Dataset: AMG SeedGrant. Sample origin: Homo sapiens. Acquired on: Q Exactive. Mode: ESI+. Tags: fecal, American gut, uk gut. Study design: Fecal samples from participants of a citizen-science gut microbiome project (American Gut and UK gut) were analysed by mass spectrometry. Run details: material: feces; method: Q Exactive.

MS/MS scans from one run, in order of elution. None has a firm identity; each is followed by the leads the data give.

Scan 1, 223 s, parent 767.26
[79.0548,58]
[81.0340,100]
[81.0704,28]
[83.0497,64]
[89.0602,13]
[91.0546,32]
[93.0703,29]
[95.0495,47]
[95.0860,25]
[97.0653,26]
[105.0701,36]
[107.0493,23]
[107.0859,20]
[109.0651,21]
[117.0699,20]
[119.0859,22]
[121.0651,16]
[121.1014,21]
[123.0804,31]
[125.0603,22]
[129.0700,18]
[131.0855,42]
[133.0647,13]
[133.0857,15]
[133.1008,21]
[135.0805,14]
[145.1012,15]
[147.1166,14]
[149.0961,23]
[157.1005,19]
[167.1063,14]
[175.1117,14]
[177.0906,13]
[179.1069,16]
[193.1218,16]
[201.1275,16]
Low-mass fragments fit 147.1166 C11H15+, 145.1012 C11H13+, 133.1008 C10H13+, 131.0855 C10H11+, 129.0700 C10H9+, 125.0603 C7H9O2+, 121.1014 C9H13+, 119.0859 C9H11+, 117.0699 C9H9+, 107.0859 C8H11+, 105.0701 C8H9+, 95.0860 C7H11+, 93.0703 C7H9+, 91.0546 C7H7+, 89.0602 C4H9O2+, 81.0704 C6H9+, 81.0340 C5H5O+, 79.0548 C6H7+. Possible markers: 91.0546 (benzyl or tropylium).

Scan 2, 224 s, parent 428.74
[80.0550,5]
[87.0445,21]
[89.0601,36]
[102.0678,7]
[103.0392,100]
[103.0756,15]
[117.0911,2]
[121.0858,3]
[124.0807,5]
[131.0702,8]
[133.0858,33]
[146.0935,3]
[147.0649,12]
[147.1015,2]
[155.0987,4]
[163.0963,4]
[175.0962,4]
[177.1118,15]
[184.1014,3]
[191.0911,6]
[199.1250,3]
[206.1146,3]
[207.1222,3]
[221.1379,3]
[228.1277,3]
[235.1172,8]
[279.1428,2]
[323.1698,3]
Low-mass fragments fit 103.0392 C4H7O3+, 89.0601 C4H9O2+, 87.0445 C4H7O2+. Possible markers: 89.0601 (polyethylene glycol unit).

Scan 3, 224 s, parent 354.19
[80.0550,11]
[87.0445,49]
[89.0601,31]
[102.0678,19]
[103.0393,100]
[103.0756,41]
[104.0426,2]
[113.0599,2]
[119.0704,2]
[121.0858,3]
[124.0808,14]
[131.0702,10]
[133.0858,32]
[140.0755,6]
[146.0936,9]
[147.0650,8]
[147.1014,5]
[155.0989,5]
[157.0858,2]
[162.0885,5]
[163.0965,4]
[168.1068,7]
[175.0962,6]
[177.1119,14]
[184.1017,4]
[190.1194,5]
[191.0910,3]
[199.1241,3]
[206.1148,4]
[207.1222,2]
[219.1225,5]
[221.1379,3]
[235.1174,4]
Low-mass fragments fit 103.0393 C4H7O3+, 89.0601 C4H9O2+, 87.0445 C4H7O2+. Possible markers: 89.0601 (polyethylene glycol unit).

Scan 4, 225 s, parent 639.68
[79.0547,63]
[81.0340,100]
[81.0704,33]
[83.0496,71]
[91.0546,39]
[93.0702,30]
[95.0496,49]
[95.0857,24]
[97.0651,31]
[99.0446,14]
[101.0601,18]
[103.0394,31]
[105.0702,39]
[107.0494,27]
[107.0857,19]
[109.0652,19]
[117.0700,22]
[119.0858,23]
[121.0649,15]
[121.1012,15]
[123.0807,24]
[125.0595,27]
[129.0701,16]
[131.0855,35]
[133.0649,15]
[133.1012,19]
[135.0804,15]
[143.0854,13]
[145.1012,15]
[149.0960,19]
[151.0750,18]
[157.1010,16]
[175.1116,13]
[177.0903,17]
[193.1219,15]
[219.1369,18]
Low-mass fragments fit 157.1010 C12H13+, 145.1012 C11H13+, 143.0854 C11H11+, 133.1012 C10H13+, 131.0855 C10H11+, 129.0701 C10H9+, 121.1012 C9H13+, 119.0858 C9H11+, 117.0700 C9H9+, 107.0857 C8H11+, 105.0702 C8H9+, 103.0394 C4H7O3+, 95.0857 C7H11+, 93.0702 C7H9+, 91.0546 C7H7+, 81.0704 C6H9+, 79.0547 C6H7+. Possible markers: 91.0546 (benzyl or tropylium).

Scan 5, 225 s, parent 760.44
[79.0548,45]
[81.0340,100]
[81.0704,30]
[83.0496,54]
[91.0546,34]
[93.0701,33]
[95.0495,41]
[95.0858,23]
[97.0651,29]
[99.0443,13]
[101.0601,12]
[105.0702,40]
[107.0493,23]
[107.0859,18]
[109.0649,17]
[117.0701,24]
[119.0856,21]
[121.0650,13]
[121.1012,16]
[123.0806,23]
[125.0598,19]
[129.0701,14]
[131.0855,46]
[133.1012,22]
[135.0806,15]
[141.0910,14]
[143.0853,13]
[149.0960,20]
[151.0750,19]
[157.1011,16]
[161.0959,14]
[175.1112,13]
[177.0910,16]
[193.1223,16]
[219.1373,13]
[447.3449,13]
Low-mass fragments fit 157.1011 C12H13+, 143.0853 C11H11+, 133.1012 C10H13+, 131.0855 C10H11+, 129.0701 C10H9+, 121.1012 C9H13+, 119.0856 C9H11+, 117.0701 C9H9+, 107.0859 C8H11+, 105.0702 C8H9+, 95.0858 C7H11+, 93.0701 C7H9+, 91.0546 C7H7+, 81.0704 C6H9+, 79.0548 C6H7+. Possible markers: 91.0546 (benzyl or tropylium).

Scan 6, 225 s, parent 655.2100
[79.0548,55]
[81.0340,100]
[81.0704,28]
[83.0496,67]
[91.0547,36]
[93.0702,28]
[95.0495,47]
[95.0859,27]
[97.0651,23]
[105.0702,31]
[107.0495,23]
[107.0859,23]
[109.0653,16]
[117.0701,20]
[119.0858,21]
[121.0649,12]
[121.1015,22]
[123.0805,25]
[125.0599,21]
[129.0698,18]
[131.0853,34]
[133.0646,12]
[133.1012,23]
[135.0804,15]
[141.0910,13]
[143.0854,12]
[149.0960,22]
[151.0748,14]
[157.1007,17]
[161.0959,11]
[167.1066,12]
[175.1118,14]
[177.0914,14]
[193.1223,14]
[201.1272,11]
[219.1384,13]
Low-mass fragments fit 157.1007 C12H13+, 143.0854 C11H11+, 133.1012 C10H13+, 131.0853 C10H11+, 129.0698 C10H9+, 121.1015 C9H13+, 119.0858 C9H11+, 117.0701 C9H9+, 107.0859 C8H11+, 105.0702 C8H9+, 95.0859 C7H11+, 93.0702 C7H9+, 91.0547 C7H7+, 81.0704 C6H9+, 79.0548 C6H7+. Possible markers: 91.0547 (benzyl or tropylium).

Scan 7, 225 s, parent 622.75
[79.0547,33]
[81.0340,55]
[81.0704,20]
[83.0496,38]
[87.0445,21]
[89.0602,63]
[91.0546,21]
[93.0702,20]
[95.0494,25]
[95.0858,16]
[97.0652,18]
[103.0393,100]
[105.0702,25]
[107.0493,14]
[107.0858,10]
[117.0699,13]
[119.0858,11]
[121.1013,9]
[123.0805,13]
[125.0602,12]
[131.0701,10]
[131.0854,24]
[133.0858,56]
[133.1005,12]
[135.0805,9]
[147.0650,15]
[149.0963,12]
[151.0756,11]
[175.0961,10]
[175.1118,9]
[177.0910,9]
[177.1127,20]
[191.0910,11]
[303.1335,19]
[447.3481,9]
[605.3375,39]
Low-mass fragments fit 131.0854 C10H11+, 121.1013 C9H13+, 119.0858 C9H11+, 117.0699 C9H9+, 107.0858 C8H11+, 105.0702 C8H9+, 103.0393 C4H7O3+, 95.0858 C7H11+, 93.0702 C7H9+, 91.0546 C7H7+, 89.0602 C4H9O2+, 87.0445 C4H7O2+, 81.0704 C6H9+, 79.0547 C6H7+. Possible markers: 91.0546 (benzyl or tropylium), 89.0602 (polyethylene glycol unit).

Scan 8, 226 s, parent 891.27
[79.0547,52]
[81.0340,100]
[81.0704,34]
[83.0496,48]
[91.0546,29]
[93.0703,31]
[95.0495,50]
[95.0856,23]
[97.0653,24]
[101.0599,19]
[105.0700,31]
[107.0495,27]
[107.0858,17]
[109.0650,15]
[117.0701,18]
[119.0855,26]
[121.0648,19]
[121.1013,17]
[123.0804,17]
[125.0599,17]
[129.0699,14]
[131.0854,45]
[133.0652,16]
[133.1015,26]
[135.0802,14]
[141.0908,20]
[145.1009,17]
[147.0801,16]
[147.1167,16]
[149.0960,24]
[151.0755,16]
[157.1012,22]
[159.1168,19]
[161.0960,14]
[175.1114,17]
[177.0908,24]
Low-mass fragments fit 159.1168 C12H15+, 157.1012 C12H13+, 147.1167 C11H15+, 145.1009 C11H13+, 133.1015 C10H13+, 131.0854 C10H11+, 129.0699 C10H9+, 121.1013 C9H13+, 119.0855 C9H11+, 117.0701 C9H9+, 107.0858 C8H11+, 105.0700 C8H9+, 95.0856 C7H11+, 93.0703 C7H9+, 91.0546 C7H7+, 81.0704 C6H9+, 79.0547 C6H7+. Possible markers: 91.0546 (benzyl or tropylium).

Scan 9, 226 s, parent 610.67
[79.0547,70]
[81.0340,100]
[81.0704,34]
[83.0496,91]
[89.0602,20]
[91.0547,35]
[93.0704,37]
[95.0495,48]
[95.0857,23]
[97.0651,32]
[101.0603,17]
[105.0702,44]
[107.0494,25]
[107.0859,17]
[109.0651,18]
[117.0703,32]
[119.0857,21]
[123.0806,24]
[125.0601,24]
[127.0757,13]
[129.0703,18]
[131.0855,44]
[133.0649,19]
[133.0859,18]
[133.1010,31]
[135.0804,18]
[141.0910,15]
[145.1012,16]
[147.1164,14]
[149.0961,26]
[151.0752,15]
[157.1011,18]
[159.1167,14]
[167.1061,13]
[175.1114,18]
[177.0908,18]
Low-mass fragments fit 159.1167 C12H15+, 157.1011 C12H13+, 147.1164 C11H15+, 145.1012 C11H13+, 133.1010 C10H13+, 131.0855 C10H11+, 129.0703 C10H9+, 119.0857 C9H11+, 117.0703 C9H9+, 107.0859 C8H11+, 105.0702 C8H9+, 101.0603 C5H9O2+, 95.0857 C7H11+, 93.0704 C7H9+, 91.0547 C7H7+, 89.0602 C4H9O2+, 81.0704 C6H9+, 79.0547 C6H7+. Possible markers: 91.0547 (benzyl or tropylium), 89.0602 (polyethylene glycol unit).

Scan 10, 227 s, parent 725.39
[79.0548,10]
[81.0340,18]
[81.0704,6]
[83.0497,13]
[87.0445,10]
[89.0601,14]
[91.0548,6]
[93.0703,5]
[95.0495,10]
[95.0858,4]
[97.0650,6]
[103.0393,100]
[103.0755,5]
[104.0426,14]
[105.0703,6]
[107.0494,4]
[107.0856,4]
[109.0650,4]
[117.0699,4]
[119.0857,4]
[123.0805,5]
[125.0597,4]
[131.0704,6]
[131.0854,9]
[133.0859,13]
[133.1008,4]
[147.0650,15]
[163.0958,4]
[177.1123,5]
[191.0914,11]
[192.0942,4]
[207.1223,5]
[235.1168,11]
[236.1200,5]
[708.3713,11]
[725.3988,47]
Low-mass fragments fit 131.0854 C10H11+, 105.0703 C8H9+, 103.0393 C4H7O3+, 93.0703 C7H9+, 91.0548 C7H7+, 89.0601 C4H9O2+, 87.0445 C4H7O2+, 81.0704 C6H9+, 79.0548 C6H7+.

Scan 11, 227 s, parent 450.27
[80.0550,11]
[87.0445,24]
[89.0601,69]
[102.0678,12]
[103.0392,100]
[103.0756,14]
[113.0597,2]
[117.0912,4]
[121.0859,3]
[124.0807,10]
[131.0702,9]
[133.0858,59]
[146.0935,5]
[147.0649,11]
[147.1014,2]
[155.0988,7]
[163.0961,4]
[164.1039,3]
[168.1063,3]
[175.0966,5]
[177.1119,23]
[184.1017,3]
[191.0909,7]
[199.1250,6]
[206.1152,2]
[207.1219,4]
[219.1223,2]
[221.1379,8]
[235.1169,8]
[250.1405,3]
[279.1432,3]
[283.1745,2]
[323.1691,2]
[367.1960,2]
Low-mass fragments fit 103.0392 C4H7O3+, 89.0601 C4H9O2+, 87.0445 C4H7O2+. Possible markers: 89.0601 (polyethylene glycol unit).

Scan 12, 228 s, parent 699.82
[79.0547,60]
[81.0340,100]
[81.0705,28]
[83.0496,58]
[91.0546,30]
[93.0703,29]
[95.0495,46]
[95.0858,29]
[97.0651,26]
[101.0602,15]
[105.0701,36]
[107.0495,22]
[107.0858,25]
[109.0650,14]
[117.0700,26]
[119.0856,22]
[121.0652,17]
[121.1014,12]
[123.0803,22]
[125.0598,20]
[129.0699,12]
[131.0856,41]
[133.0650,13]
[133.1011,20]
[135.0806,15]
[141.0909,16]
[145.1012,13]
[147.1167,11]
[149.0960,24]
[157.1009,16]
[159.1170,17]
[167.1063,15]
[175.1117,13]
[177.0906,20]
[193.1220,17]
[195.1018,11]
Low-mass fragments fit 159.1170 C12H15+, 157.1009 C12H13+, 147.1167 C11H15+, 145.1012 C11H13+, 133.1011 C10H13+, 131.0856 C10H11+, 129.0699 C10H9+, 121.1014 C9H13+, 119.0856 C9H11+, 117.0700 C9H9+, 107.0858 C8H11+, 105.0701 C8H9+, 95.0858 C7H11+, 93.0703 C7H9+, 91.0546 C7H7+, 81.0705 C6H9+, 79.0547 C6H7+. Possible markers: 91.0546 (benzyl or tropylium).

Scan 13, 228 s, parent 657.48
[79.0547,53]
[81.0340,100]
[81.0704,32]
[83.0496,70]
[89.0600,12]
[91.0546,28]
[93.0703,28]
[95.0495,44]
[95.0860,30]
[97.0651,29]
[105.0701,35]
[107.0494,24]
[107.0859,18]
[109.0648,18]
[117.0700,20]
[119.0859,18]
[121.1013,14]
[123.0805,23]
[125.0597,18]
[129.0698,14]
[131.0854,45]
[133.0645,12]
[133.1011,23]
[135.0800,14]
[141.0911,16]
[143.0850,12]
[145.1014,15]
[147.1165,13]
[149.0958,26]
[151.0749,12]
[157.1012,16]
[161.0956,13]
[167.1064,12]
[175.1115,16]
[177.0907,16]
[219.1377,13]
Low-mass fragments fit 157.1012 C12H13+, 147.1165 C11H15+, 145.1014 C11H13+, 133.1011 C10H13+, 131.0854 C10H11+, 129.0698 C10H9+, 121.1013 C9H13+, 119.0859 C9H11+, 117.0700 C9H9+, 107.0859 C8H11+, 105.0701 C8H9+, 95.0860 C7H11+, 93.0703 C7H9+, 91.0546 C7H7+, 89.0600 C4H9O2+, 81.0704 C6H9+, 79.0547 C6H7+. Possible markers: 91.0546 (benzyl or tropylium).

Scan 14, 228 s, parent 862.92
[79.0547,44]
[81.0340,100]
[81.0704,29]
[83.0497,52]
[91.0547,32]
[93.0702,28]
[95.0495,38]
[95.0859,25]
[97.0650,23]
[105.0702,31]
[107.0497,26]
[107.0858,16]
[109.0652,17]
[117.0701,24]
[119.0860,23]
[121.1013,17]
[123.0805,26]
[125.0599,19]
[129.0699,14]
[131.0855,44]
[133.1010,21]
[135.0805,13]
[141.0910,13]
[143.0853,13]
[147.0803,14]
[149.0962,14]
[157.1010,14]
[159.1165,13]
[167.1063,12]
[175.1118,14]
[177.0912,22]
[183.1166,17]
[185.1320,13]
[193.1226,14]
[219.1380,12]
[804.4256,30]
Low-mass fragments fit 159.1165 C12H15+, 157.1010 C12H13+, 143.0853 C11H11+, 133.1010 C10H13+, 131.0855 C10H11+, 129.0699 C10H9+, 121.1013 C9H13+, 119.0860 C9H11+, 117.0701 C9H9+, 107.0858 C8H11+, 107.0497 C7H7O+, 105.0702 C8H9+, 95.0859 C7H11+, 93.0702 C7H9+, 91.0547 C7H7+, 81.0704 C6H9+, 79.0547 C6H7+. Possible markers: 91.0547 (benzyl or tropylium).

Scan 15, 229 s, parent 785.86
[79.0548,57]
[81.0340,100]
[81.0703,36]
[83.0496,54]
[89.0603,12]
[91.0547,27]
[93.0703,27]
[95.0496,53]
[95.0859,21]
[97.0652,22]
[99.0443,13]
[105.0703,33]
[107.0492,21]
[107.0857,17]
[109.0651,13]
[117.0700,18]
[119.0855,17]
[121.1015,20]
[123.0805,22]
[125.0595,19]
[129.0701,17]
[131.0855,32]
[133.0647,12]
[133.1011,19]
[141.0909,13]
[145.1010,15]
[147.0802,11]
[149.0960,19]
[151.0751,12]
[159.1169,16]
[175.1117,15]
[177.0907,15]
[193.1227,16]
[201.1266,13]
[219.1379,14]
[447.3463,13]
Low-mass fragments fit 159.1169 C12H15+, 145.1010 C11H13+, 133.1011 C10H13+, 131.0855 C10H11+, 129.0701 C10H9+, 121.1015 C9H13+, 119.0855 C9H11+, 117.0700 C9H9+, 107.0857 C8H11+, 105.0703 C8H9+, 95.0859 C7H11+, 93.0703 C7H9+, 91.0547 C7H7+, 89.0603 C4H9O2+, 81.0703 C6H9+, 79.0548 C6H7+. Possible markers: 91.0547 (benzyl or tropylium).

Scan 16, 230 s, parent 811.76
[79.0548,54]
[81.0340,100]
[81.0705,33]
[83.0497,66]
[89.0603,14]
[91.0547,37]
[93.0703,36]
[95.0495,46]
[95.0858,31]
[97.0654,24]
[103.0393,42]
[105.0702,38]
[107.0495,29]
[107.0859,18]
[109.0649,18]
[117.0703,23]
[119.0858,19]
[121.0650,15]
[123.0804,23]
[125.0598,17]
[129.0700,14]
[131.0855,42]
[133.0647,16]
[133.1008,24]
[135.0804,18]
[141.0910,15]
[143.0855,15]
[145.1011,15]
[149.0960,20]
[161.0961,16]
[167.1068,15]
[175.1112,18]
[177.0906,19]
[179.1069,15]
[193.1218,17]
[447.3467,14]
Low-mass fragments fit 145.1011 C11H13+, 143.0855 C11H11+, 133.1008 C10H13+, 131.0855 C10H11+, 129.0700 C10H9+, 119.0858 C9H11+, 117.0703 C9H9+, 107.0859 C8H11+, 105.0702 C8H9+, 103.0393 C4H7O3+, 97.0654 C6H9O+, 95.0858 C7H11+, 93.0703 C7H9+, 91.0547 C7H7+, 89.0603 C4H9O2+, 83.0497 C5H7O+, 81.0705 C6H9+, 79.0548 C6H7+. Possible markers: 91.0547 (benzyl or tropylium).
